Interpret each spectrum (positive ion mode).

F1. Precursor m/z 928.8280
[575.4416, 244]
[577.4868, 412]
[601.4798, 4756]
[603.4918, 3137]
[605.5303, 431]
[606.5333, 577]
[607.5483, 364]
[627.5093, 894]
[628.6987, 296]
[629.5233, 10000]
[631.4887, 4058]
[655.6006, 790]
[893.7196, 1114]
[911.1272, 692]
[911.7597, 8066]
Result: Tentative composition C59H110NO6+. This scan alone may not settle the call. Some main peaks are unassigned, so the spectrum may be mixed. Observed at 1688 s.

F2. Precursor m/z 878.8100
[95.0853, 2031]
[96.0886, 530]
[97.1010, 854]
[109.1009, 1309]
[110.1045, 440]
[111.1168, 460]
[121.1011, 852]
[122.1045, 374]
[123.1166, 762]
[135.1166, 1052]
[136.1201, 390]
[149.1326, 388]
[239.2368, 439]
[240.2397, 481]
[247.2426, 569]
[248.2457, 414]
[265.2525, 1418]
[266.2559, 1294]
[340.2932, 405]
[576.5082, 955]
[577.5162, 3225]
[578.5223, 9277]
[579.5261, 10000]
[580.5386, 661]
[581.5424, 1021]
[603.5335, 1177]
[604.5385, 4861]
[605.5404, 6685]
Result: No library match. No formula scored well. Small ions: 135.1166 C10H15+, 123.1166 C9H15+, 121.1011 C9H13+, 109.1009 C8H13+, 97.1010 C7H13+, 95.0853 C7H11+. Observed at 1689 s.

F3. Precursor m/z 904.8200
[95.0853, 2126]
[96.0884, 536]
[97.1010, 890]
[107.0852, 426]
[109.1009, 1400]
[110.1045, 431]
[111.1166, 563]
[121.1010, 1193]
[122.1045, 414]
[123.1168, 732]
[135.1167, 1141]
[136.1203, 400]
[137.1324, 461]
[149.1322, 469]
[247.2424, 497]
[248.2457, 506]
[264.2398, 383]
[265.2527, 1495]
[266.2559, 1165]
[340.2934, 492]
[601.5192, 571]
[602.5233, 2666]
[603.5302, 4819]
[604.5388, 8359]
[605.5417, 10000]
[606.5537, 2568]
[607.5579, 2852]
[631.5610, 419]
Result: Tentative composition C57H108NO6+. The selected precursor is its M+2 isotope peak. Observed at 1690 s.

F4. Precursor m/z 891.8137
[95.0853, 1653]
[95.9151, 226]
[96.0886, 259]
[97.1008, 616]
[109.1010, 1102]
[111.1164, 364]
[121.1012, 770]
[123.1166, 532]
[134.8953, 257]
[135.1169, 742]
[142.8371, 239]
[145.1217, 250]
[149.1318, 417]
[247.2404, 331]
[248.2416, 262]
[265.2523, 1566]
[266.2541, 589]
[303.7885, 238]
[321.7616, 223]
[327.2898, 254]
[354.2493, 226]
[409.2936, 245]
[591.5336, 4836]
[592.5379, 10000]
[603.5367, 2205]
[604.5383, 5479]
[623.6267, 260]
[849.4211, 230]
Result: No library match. No formula scored well. Small ions: 135.1169 C10H15+, 123.1166 C9H15+, 121.1012 C9H13+, 109.1010 C8H13+, 97.1008 C7H13+, 95.0853 C7H11+. Observed at 1692 s.

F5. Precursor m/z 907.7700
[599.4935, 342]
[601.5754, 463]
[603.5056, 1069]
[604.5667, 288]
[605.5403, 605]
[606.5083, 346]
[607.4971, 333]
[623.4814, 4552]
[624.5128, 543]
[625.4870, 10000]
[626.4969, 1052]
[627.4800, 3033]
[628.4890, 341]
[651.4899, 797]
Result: The ion is C57H104NaO6+. This scan alone may not settle the call. Some main peaks are unassigned, so the spectrum may be mixed. Observed at 1692 s.

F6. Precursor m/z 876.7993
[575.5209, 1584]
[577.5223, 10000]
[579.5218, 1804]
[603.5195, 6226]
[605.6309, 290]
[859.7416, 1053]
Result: The ion is C55H106NO6+. This scan alone may not settle the call. Observed at 1694 s.

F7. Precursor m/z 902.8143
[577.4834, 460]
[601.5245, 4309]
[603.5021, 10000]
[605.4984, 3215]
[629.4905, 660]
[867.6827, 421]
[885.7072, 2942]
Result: Tentative composition C57H108NO6+. Observed at 1694 s.

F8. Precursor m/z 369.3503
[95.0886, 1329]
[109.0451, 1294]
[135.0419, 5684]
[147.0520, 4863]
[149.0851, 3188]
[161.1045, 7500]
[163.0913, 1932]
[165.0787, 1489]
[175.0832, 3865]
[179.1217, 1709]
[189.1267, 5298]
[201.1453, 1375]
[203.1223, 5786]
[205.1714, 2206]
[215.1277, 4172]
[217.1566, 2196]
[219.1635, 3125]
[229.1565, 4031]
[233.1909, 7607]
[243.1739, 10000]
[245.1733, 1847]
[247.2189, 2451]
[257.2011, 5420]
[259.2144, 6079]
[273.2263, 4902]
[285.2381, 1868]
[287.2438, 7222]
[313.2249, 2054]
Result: Tentative composition C27H45+. This scan alone may not settle the call. Some main peaks are unassigned, so the spectrum may be mixed. Observed at 1694 s.

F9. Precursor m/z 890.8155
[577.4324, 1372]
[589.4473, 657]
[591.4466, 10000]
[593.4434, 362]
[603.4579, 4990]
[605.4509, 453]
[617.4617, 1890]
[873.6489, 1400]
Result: Tentative composition C56H108NO6+. Some main peaks are unassigned, so the spectrum may be mixed. Observed at 1696 s.

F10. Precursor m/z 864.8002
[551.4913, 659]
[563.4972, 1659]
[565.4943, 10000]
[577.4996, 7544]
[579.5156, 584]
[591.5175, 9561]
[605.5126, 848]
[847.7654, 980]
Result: Tentative composition C54H106NO6+. This scan alone may not settle the call. Some main peaks are unassigned, so the spectrum may be mixed. Observed at 1696 s.

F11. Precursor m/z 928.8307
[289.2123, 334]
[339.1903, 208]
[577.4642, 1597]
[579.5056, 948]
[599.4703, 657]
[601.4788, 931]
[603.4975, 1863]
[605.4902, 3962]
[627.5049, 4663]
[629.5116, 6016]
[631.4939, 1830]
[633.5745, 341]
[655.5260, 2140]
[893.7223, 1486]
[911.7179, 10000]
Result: The ion is C59H110NO6+. Some main peaks are unassigned, so the spectrum may be mixed. Observed at 1697 s.

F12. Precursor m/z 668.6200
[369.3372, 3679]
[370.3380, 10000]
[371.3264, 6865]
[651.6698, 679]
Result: Tentative composition C41H82NO5+. This scan alone may not settle the call. Some main peaks are unassigned, so the spectrum may be mixed. Observed at 1698 s.

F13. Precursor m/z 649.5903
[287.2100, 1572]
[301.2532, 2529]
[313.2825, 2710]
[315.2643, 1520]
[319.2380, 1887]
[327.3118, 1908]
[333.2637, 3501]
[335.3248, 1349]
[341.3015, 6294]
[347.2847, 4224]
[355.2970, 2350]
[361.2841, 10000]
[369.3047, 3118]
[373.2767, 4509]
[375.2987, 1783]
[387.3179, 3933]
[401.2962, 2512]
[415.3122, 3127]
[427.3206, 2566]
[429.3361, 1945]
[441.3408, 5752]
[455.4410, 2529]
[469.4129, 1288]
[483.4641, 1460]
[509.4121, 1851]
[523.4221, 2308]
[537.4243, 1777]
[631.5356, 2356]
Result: Tentative composition C45H77O2+. This scan alone may not settle the call. Some main peaks are unassigned, so the spectrum may be mixed. Observed at 1702 s.

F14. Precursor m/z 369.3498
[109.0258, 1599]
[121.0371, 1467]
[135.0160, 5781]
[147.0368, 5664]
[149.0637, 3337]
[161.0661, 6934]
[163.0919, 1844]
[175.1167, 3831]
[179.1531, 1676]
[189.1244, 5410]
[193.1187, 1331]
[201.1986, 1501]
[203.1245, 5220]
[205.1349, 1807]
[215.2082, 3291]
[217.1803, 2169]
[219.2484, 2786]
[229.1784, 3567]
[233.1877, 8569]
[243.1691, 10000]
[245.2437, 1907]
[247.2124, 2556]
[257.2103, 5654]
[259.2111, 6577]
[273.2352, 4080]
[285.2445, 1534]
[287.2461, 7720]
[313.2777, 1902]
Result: The ion is C27H45+. This scan alone may not settle the call. Some main peaks are unassigned, so the spectrum may be mixed. Observed at 1703 s.

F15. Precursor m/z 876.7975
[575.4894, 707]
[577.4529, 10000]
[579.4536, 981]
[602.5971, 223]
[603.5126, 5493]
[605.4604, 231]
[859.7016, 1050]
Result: Tentative composition C55H106NO6+. This scan alone may not settle the call. Some main peaks are unassigned, so the spectrum may be mixed. Observed at 1703 s.

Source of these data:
MS platform: LTQ Velos ETD
Preparation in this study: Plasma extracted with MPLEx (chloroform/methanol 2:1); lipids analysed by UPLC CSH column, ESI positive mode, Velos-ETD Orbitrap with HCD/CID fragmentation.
Run type: pooled QC
Method: LC-MS/MS lipidomics, positive mode
Title: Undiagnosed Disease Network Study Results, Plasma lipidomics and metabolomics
